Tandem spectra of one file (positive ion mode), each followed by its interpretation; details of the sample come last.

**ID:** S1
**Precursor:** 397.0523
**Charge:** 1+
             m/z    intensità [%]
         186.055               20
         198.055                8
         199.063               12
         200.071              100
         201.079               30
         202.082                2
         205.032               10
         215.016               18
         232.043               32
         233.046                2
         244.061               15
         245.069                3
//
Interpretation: Tentative formulas, best first: C16H17N2O6S2+ 0.47. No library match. It comes off at 2.7 min.

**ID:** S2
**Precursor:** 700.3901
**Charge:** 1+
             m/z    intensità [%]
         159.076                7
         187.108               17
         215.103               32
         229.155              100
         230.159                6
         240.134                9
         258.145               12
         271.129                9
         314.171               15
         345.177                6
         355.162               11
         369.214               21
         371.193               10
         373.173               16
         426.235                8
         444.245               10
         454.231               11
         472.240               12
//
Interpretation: Ion formula probably C31H54N7O11+. A better scan would help confirm this. Confidence 0.63. It comes off at 2.9 min.
Peak assignments: 159.076 C6H11N2O3+; 187.108 C8H15N2O3+; 229.155 C11H21N2O3+; 240.134 C11H18N3O3+; 472.240 C20H34N5O8+

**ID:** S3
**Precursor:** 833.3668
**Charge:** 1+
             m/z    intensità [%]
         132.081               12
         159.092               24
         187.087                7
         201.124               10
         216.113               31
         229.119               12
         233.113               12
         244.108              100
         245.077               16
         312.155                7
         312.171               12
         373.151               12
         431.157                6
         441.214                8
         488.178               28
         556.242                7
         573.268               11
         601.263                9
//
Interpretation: Fragments with one fitting formula: 159.092 C10H11N2+, 132.081 C9H10N+. No confident formula. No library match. It comes off at 3.4 min.

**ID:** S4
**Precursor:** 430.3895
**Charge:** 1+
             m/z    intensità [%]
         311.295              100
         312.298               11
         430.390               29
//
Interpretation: Ion formula probably C25H52NO4+. Confidence 0.80. It comes off at 7.6 min.
Candidates, with the chance of each: bis(2-hydroxyethyl)-methyl-(2-octadecanoyloxyethyl)azanium, CCCCCCCCCCCCCCCCCC(=O)OCC[N+](C)(CCO)CCO as [M]+: 0.23; 2-(2-prop-2-enoxyethoxy)ethyl octadecanoate, C=CCOCCOCCOC(=O)CCCCCCCCCCCCCCCCC as [M+NH4]+: 0.07; none of these: 0.70
Peak assignments: 311.295 C20H39O2+; 430.390 C25H52NO4+ (precursor)

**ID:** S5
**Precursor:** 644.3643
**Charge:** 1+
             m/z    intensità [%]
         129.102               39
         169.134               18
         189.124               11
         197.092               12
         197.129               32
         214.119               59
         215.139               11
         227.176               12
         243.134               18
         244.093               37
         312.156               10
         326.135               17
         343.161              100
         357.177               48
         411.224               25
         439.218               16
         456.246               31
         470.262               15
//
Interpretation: Fragments with one fitting formula: 169.134 C9H17N2O+, 129.102 C6H13N2O+. No confident formula. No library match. It comes off at 2.6 min.

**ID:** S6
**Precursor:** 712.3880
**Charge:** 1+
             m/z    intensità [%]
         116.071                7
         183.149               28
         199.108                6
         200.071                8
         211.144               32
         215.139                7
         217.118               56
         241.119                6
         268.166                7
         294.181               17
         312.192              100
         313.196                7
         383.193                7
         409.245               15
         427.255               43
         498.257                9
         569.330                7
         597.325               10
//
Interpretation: Ion formula probably C32H54N7O11+. Confidence 0.59. It comes off at 2.7 min.
Peak assignments: 116.071 C5H10NO2+; 183.149 C10H19N2O+; 199.108 C9H15N2O3+; 200.071 C12H10NO2+; 211.144 C11H19N2O2+; 215.139 C10H19N2O3+; 268.166 C13H22N3O3+; 294.181 C15H24N3O3+; 498.257 C22H36N5O8+

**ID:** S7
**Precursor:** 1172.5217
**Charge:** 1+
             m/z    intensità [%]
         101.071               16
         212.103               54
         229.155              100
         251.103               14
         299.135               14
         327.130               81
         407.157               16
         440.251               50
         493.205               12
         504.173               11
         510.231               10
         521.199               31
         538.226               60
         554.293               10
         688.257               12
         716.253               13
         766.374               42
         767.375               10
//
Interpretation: Fragments with one fitting formula: 101.071 C4H9N2O+. No confident formula. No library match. It comes off at 2.8 min.

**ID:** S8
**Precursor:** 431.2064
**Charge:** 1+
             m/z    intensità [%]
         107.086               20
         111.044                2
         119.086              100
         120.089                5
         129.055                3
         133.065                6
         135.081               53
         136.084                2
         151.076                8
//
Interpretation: Ion formula probably C24H31O7+. Confidence 0.63. It comes off at 5.0 min.
Peak assignments: 107.086 C8H11+; 119.086 C9H11+; 133.065 C9H9O+; 135.081 C9H11O+; 151.076 C9H11O2+

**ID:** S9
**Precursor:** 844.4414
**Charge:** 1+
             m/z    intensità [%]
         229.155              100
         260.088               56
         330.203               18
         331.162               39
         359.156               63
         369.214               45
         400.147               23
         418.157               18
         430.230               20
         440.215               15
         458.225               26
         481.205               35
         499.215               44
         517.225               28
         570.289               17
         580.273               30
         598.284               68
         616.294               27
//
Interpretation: No confident formula. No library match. It comes off at 2.8 min.

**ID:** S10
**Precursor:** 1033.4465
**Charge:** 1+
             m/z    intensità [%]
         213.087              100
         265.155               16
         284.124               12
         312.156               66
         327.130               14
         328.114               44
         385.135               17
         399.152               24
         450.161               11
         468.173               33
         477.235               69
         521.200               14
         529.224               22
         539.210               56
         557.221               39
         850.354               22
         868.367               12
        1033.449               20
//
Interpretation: No confident formula. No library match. It comes off at 3.0 min.

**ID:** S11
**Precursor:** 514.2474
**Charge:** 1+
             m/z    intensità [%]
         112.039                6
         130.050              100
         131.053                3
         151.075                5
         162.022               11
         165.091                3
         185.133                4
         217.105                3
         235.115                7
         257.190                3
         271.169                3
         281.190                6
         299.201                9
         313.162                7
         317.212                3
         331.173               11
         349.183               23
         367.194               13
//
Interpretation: Ion formula probably C25H40NO8S+. Confidence 0.67. It comes off at 4.3 min.
Peak assignments: 112.039 C5H6NO2+; 130.050 C5H8NO3+; 151.075 C9H11O2+; 162.022 C5H8NO3S+; 185.133 C14H17+; 235.115 C14H19OS+; 281.190 C20H25O+; 299.201 C20H27O2+; 331.173 C20H27O2S+; 349.183 C20H29O3S+; 367.194 C20H31O4S+

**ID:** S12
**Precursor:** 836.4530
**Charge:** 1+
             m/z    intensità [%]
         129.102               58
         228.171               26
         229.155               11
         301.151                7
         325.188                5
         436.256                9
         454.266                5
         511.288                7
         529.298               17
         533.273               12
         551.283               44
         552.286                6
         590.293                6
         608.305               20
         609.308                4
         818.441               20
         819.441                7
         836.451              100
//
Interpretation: Mass differences fit H2O to 818.441. Fragments with one fitting formula: 129.102 C6H13N2O+. No confident formula. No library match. It comes off at 2.8 min.

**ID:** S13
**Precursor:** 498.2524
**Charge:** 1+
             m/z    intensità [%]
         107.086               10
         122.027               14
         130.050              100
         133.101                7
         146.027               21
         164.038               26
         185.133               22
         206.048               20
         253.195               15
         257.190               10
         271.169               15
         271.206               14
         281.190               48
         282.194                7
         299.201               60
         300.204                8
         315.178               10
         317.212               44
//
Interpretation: Ion C25H40NO7S+, likely [M+H]+ of C25H39NO7S; structure open. Likely class: Carboxylic acids and derivatives. Confidence 0.79. It comes off at 4.8 min.
Peak assignments: 107.086 C8H11+; 122.027 C3H8NO2S+; 130.050 C5H8NO3+; 133.101 C10H13+; 146.027 C5H8NO2S+; 164.038 C5H10NO3S+; 185.133 C14H17+; 206.048 C7H12NO4S+; 253.195 C19H25+; 257.190 C18H25O+; 271.169 C18H23O2+; 271.206 C19H27O+; 281.190 C20H25O+; 299.201 C20H27O2+; 315.178 C20H27OS+; 317.212 C20H29O3+

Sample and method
Organism: Streptomyces sp.
Instrument: Q Exactive
Study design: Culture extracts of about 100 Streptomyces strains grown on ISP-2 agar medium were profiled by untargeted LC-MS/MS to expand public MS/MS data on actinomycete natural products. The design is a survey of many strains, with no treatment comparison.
Sample: material: culture extract; extract: methanol; medium: ISP-2 agar; method: C18 reversed phase, positive mode DDA, Q Exactive; time: 14 days
Dataset: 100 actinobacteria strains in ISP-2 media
